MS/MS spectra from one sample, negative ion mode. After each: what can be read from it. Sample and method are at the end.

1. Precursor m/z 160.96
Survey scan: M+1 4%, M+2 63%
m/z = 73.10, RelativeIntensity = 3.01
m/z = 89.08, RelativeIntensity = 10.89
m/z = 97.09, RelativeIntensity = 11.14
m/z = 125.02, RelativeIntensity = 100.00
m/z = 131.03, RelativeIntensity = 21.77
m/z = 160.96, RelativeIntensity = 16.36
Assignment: Ion formula probably C6H3Cl2O-. Possibly formed in the source. RT = 34.7 min CE 35.

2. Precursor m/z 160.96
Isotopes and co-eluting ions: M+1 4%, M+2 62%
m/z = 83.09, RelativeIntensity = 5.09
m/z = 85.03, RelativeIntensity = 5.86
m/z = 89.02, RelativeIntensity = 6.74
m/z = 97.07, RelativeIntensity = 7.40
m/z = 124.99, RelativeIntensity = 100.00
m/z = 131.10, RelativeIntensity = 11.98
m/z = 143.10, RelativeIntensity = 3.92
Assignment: Ion formula probably C6H3Cl2O-. Possibly formed in the source. RT = 34.7 min CE 35.

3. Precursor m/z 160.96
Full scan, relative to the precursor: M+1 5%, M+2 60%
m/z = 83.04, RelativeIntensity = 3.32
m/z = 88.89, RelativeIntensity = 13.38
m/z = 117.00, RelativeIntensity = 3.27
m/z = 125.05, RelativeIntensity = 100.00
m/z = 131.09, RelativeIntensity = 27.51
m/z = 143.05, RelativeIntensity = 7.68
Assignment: Ion formula probably C6H3Cl2O-. Possibly formed in the source. RT = 34.7 min CE 35.

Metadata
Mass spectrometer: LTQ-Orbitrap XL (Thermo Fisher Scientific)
This injection: blank injection
Study: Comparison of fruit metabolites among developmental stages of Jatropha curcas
